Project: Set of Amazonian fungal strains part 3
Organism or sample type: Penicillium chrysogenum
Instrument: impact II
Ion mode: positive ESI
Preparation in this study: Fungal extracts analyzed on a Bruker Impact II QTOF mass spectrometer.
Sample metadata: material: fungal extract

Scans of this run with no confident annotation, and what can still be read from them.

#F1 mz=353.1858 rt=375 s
[83.0127,2] "C4H3O2+"
[91.0540,3] "C7H7+"
[95.0493,4] "C6H7O+"
[113.0712,9] "C5H9N2O+"
[129.0698,3] "C10H9+"
[131.0151,2]
[147.0797,3] "C10H11O+"
[174.0588,8]
[176.0705,9] "C10H10NO2+"
[177.0789,48] "C10H11NO2+•"
[178.0818,4]
[190.0862,7] "C11H12NO2+"
[191.0875,6]
[231.1001,3]
[245.1166,2] "C15H17O3+"
[259.0961,4]
[267.1140,3] "C16H15N2O2+"
[269.0914,3] "C15H13N2O3+"
[284.1149,7] "C16H16N2O3+•"
[293.1502,3]
[297.1227,7] "C17H17N2O3+"
[353.1850,100] "precursor"
Result: Ion C21H25N2O3+, likely [M+H]+ of C21H24N2O3; structure open.

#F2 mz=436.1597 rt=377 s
[71.0491,26] "C4H7O+"
[95.0493,6] "C6H7O+"
[113.0598,11] "C6H9O2+"
[122.0601,6] "C7H8NO+"
[177.0548,8] "C10H9O3+"
[191.0703,25] "C11H11O3+"
[306.0970,100] "C15H16NO6+"
[307.1007,11]
[400.1394,16] "C21H22NO7+"
[418.1497,38] "C21H24NO8+"
[419.1528,8]
Result: Best ion formula, uncertain: C21H26NO9+.

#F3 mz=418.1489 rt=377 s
[71.0493,11] "C4H7O+"
[95.0495,53] "C6H7O+"
[107.0485,12] "C7H7O+"
[108.0560,16]
[162.0328,13]
[163.0639,12] "C9H9NO2+•"
[179.0596,13]
[206.0725,13] "C15H10O+•"
[218.0761,11]
[233.0820,12] "C13H13O4+"
[234.0906,19] "C16H12NO+"
[261.0768,100] "C14H13O5+"
[262.0815,12]
[263.0922,15] "C14H15O5+"
[289.0718,67] "C15H13O6+"
[306.0971,20] "C15H16NO6+"
[334.0938,26] "C16H16NO7+"
[335.1007,47] "C16H17NO7+•"
[351.0959,26] "C16H17NO8+•"
[354.1328,11] "C20H20NO5+"
[400.1389,37] "C21H22NO7+"
[418.1487,17] "precursor"
Result: Best ion formula, uncertain: C21H24NO8+.
Possible structures for C21H23NO8 [M+H]+ (probability): 14-Norpseurotin A, CC=CC(O)C(O)C1=C(C)C(=O)C2(O1)C(=O)NC(OC)(C(=O)c1ccccc1)C2O: 0.10 | none of these: 0.90

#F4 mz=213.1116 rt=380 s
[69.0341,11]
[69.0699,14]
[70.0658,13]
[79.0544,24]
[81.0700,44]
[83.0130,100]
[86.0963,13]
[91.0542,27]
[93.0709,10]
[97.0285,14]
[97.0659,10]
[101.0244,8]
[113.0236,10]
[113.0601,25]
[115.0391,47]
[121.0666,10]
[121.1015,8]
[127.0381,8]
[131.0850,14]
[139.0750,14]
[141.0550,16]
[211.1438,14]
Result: Precursor loses C5H8O4 to 81.0700. Small ions: 141.0550 C7H9O3+, 121.1015 C9H13+, 115.0391 C5H7O3+, 113.0601 C6H9O2+, 113.0236 C5H5O3+, 101.0244 C4H5O3+, 93.0709 C7H9+, 91.0542 C7H7+, 83.0130 C4H3O2+, 81.0700 C6H9+, 79.0544 C6H7+, 70.0658 C4H8N+, 69.0699 C5H9+, 69.0341 C4H5O+.

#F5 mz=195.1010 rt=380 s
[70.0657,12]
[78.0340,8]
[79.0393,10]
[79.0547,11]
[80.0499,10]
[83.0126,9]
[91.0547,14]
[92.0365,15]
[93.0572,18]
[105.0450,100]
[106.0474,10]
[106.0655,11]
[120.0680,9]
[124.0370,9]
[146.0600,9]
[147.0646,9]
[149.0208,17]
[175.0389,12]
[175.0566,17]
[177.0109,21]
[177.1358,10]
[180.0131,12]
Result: Small ions: 91.0547 C7H7+, 83.0126 C4H3O2+, 79.0547 C6H7+, 79.0393 C2H7O3+, 70.0657 C4H8N+.

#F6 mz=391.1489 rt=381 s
[214.0866,7] "C13H12NO2+"
[216.0656,32] "C12H10NO3+"
[217.0714,6]
[229.0734,7]
[232.0969,21] "C13H14NO3+"
[242.0811,100] "C14H12NO3+"
[243.0866,22]
[244.0962,9] "C14H14NO3+"
[256.0967,16] "C15H14NO3+"
[259.0963,12] "C15H15O4+"
[284.0917,24] "C16H14NO4+"
[310.1074,9] "C18H16NO4+"
[314.0656,14] "C16H12NO6+"
[316.0813,16] "C16H14NO6+"
[328.1178,11] "C18H18NO5+"
[330.0969,78] "C17H16NO6+"
[331.0948,30]
[333.1076,11] "C16H17N2O6+"
[347.1236,57] "C17H19N2O6+"
[348.1267,7]
[374.1230,15] "C19H20NO7+"
[391.1497,45] "precursor"
Result: Ion C19H23N2O7+, likely [M+H]+ of C19H22N2O7; structure open.

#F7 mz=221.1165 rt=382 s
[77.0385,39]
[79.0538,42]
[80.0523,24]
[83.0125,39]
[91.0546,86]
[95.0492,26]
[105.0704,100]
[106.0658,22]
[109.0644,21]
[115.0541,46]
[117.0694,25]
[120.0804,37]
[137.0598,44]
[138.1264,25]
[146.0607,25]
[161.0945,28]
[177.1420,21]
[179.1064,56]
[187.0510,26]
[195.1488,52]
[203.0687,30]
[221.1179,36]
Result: Precursor loses C2H2O to 179.1064. Small ions: 117.0694 C9H9+, 115.0541 C9H7+, 105.0704 C8H9+, 91.0546 C7H7+, 83.0125 C4H3O2+, 79.0538 C6H7+, 77.0385 C6H5+.

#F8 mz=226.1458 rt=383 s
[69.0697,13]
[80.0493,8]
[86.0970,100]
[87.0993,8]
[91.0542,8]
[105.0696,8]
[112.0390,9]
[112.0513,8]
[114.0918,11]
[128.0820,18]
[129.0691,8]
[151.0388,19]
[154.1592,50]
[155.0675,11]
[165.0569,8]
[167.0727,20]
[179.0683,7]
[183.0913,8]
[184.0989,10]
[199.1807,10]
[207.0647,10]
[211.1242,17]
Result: Precursor loses C3H6 to 184.0989, C3H9N to 167.0727. Small ions: 154.1592 C10H20N+, 114.0918 C6H12NO+, 86.0970 C5H12N+.

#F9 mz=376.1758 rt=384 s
[207.0791,9]
[208.0867,15] "C13H10N3+"
[221.0822,29] "C13H9N4+"
[230.0812,9]
[234.0897,45] "C14H10N4+•"
[235.0974,100] "C14H11N4+"
[236.0820,12] "C14H10N3O+"
[236.1002,11]
[249.0771,28] "C14H9N4O+"
[258.0760,33] "C15H8N5+"
[261.0768,11] "C15H9N4O+"
[263.0927,93] "C15H11N4O+"
[264.0983,26]
[278.1036,18] "C15H12N5O+"
[291.0872,15] "C16H11N4O2+"
[304.0815,11] "C16H10N5O2+"
[307.1061,53] "C16H13N5O2+•"
[308.1136,95] "C16H14N5O2+"
[309.1167,12]
[322.0919,25]
[359.1501,26] "C21H19N4O2+"
[376.1763,54] "precursor"
Result: Best ion formula, uncertain: C21H22N5O2+.
Possible structures for C21H21N5O2 [M+H]+ (probability): CC=CC(C)Nc1nc2c(-c3cc4c([nH]3)CCNC4=O)cccc2nc1C=O: 0.18 | COc1ncc(C#N)c2c1c(Nc1cccc(C(N)=O)c1)cn2C1CCCC1: 0.07 | penispirolloid A, CC(C)=CCC1C(=O)N2c3ccccc3C1C21NC(=O)C(=Cc2cnc[nH]2)N1: 0.06 | none of these: 0.69

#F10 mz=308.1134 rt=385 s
[67.0559,9]
[83.0130,8] "C4H3O2+"
[95.0491,17] "C6H7O+"
[111.9850,12]
[117.0906,12]
[121.0285,100] "C7H5O2+"
[122.0319,15]
[122.0603,8] "C7H8NO+"
[148.0767,8] "C9H10NO+"
[163.0654,8]
[181.0759,7] "C12H9N2+"
[221.0818,12] "C13H9N4+"
[232.0065,17]
[235.0987,17] "C14H11N4+"
[248.1278,8]
[249.0767,17] "C14H9N4O+"
[250.0172,32]
[261.0326,15]
[262.1428,10]
[263.0913,12]
[291.0884,8] "C16H11N4O2+"
[308.1122,18] "precursor"
Result: Best ion formula, uncertain: C16H14N5O2+.

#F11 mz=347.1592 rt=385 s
[67.0542,27] "C5H7+"
[79.0543,21] "C6H7+"
[80.0494,12] "C5H6N+"
[91.0540,24] "C7H7+"
[95.0492,100] "C6H7O+"
[95.0851,10] "C7H11+"
[97.0649,11] "C6H9O+"
[105.0701,20] "C8H9+"
[108.0450,10] "C6H6NO+"
[109.0286,24] "C6H5O2+"
[124.0757,11] "C7H10NO+"
[125.0593,16] "C7H9O2+"
[126.0912,49] "C7H12NO+"
[161.0962,13] "C11H13O+"
[177.0658,11] "C9H9N2O2+"
[177.0907,10] "C11H13O2+"
[205.0864,28] "C12H13O3+"
[217.1222,40] "C14H17O2+"
[223.0968,16] "C12H15O4+"
[247.1080,11] "C13H15N2O3+"
[273.1234,26] "C15H17N2O3+"
[329.1492,20] "C18H21N2O4+"
Result: Best ion formula, uncertain: C18H23N2O5+.

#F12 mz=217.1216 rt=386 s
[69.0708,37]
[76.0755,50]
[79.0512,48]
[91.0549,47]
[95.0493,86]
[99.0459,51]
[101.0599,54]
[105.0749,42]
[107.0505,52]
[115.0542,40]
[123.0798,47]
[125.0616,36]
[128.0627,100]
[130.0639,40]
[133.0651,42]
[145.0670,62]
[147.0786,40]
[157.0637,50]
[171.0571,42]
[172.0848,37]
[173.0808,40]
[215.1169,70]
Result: The ion is C14H17O2+.

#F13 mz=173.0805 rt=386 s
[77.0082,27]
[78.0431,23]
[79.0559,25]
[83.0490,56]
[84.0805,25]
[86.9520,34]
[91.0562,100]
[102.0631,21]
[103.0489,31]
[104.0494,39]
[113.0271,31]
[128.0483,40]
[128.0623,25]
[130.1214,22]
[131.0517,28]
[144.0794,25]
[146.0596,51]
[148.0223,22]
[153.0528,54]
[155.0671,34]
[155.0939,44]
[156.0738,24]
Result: Small ions: 104.0494 C7H6N+.

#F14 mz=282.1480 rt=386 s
[65.0385,4] "C5H5+"
[67.0542,8] "C5H7+"
[83.0127,11] "C4H3O2+"
[91.0543,9] "C7H7+"
[95.0493,17] "C6H7O+"
[115.0539,5] "C9H7+"
[128.0625,5] "C10H8+•"
[137.0229,6]
[143.0734,14] "C10H9N+•"
[144.0807,16] "C10H10N+"
[158.0964,18] "C11H12N+"
[159.1016,5]
[179.0342,14]
[186.0912,7] "C12H12NO+"
[196.0605,6]
[197.0438,4]
[198.0904,6] "C13H12NO+"
[214.0862,24] "C13H12NO2+"
[217.0854,7]
[226.0861,4] "C14H12NO2+"
[245.0810,15]
[282.1487,100] "precursor"
Result: Ion C18H20NO2+, likely [M+H]+ of C18H19NO2; structure open.

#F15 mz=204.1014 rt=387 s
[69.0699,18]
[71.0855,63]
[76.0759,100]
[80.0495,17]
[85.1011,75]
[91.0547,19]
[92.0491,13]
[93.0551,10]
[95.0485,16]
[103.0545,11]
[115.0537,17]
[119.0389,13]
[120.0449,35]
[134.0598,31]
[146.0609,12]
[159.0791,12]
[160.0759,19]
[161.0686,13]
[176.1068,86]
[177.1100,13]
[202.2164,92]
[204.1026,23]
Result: Best ion formula, uncertain: C12H14NO2+.

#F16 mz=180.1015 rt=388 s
[68.0496,31] "C4H6N+"
[79.0546,27] "C6H7+"
[80.0505,100] "C5H6N+"
[81.0337,24] "C5H5O+"
[83.0134,50] "C4H3O2+"
[83.0511,48]
[91.0540,53] "C7H7+"
[95.0488,66] "C6H7O+"
[101.0606,29] "C5H9O2+"
[105.0697,21] "C8H9+"
[106.0742,24]
[121.0639,26]
[122.0598,18] "C7H8NO+"
[122.0992,21]
[123.0458,21]
[124.0534,19]
[125.0614,17]
[133.1021,20]
[137.0594,37] "C8H9O2+"
[151.0768,18]
[152.0608,25]
[180.1031,30] "precursor"
Result: Ion C10H14NO2+, likely [M+H]+ of C10H13NO2; structure open.
Possible structures (probability): Desglymidodrine, COc1ccc(OC)c(C(O)CN)c1 as [M+H-H2O]+: 0.07 | N-Methylnorsalsolinol, CN1CCc2cc(O)c(O)cc2C1 as [M+H]+: 0.05 | none of these: 0.88

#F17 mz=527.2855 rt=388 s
[72.0809,40] "C4H10N+"
[120.0808,100] "C8H10N+"
[121.0844,7]
[136.0760,4] "C8H10NO+"
[182.0812,5] "C9H12NO3+"
[219.1491,23] "C13H19N2O+"
[247.1441,52] "C14H19N2O2+"
[248.1477,6]
[281.1494,48] "C14H21N2O4+"
[282.1527,5]
[346.2126,20] "C19H28N3O3+"
[347.2157,4]
[527.2859,24] "precursor"
Result: Tentatively Bilaid B, CC(C)C(NC(=O)C(N)Cc1ccccc1)C(=O)NC(C(=O)NC(Cc1ccc(O)cc1)C(=O)O)C(C)C or a related isomer (C28H38N4O6, [M+H]+). Class: Carboxylic acids and derivatives.
Possible structures for C28H38N4O6 [M+H]+ (probability): Bilaid B, CC(C)C(NC(=O)C(N)Cc1ccccc1)C(=O)NC(C(=O)NC(Cc1ccc(O)cc1)C(=O)O)C(C)C: 0.64 | none of these: 0.36

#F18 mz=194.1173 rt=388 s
[67.0537,14] "C5H7+"
[73.0648,26] "C4H9O+"
[80.0492,17] "C5H6N+"
[82.0659,14] "C5H8N+"
[91.0534,17] "C7H7+"
[93.0573,13] "C6H7N+•"
[94.0654,13] "C6H8N+"
[104.0491,16] "C7H6N+"
[105.0439,17]
[108.0555,15]
[109.0525,20] "C6H7NO+•"
[118.0623,17]
[120.0801,14] "C8H10N+"
[132.0446,28] "C8H6NO+"
[133.0493,12]
[136.0760,33] "C8H10NO+"
[146.0609,63] "C9H8NO+"
[162.0995,16]
[174.0365,16]
[174.0555,100]
[175.0562,12]
[192.1385,15]
Result: Best ion formula, uncertain: C11H16NO2+.

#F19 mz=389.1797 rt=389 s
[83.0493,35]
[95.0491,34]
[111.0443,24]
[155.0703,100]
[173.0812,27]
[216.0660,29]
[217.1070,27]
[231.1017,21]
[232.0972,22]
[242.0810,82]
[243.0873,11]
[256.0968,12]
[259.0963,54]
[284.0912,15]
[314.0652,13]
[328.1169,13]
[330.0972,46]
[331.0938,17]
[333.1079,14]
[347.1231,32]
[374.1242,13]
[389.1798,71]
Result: Best ion formula, uncertain: C18H29O9+. The call may need more than this one scan.

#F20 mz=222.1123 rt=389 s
[65.0388,7] "C5H5+"
[67.0545,21] "C5H7+"
[73.0642,6] "C4H9O+"
[79.0544,6] "C6H7+"
[83.0131,9] "C4H3O2+"
[91.0547,9] "C7H7+"
[92.0502,5] "C6H6N+"
[94.0653,5] "C6H8N+"
[95.0493,100] "C6H7O+"
[105.0698,6] "C8H9+"
[109.0518,8]
[109.0650,7] "C7H9O+"
[113.0597,9] "C6H9O2+"
[115.0751,6] "C6H11O2+"
[120.0807,6] "C8H10N+"
[124.0753,10] "C7H10NO+"
[130.0862,5] "C6H12NO2+"
[137.0597,25] "C8H9O2+"
[149.0224,6]
[150.0542,8] "C8H8NO2+"
[162.0910,7] "C10H12NO+"
[190.0323,6]
Result: Ion C12H16NO3+, likely [M+H]+ of C12H15NO3; structure open.

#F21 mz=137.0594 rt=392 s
[65.0383,10] "C5H5+"
[77.0387,46] "C6H5+"
[78.0341,11]
[78.0443,8]
[79.0543,27] "C6H7+"
[80.0499,11]
[91.0537,27] "C7H7+"
[92.0568,16]
[93.0597,7]
[94.0655,9]
[95.0497,28] "C6H7O+"
[96.0803,15]
[105.0447,8]
[107.0493,100] "C7H7O+"
[108.0424,7]
[109.1023,6]
[115.0541,21]
[118.0638,7]
[127.9059,6]
[135.0561,7]
[135.0818,12]
[135.1165,6]
Result: Ion C8H9O2+, likely [M+H]+ of C8H8O2; structure open.
Possible structures for C8H8O2 [M+H]+ (probability): Benzyl formate, O=COCc1ccccc1: 0.13 | 3-(5-Methyl-2-furyl)prop-2-enal, Cc1ccc(C=CC=O)o1: 0.06 | none of these: 0.81

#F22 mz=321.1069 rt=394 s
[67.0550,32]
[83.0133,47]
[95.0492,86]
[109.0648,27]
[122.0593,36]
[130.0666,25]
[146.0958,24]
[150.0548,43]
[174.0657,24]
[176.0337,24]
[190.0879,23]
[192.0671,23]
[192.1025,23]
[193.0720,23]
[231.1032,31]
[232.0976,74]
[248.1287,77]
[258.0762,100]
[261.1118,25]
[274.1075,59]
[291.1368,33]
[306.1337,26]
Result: Small ions: 146.0958 C10H12N+, 83.0133 C4H3O2+, 67.0550 C5H7+.
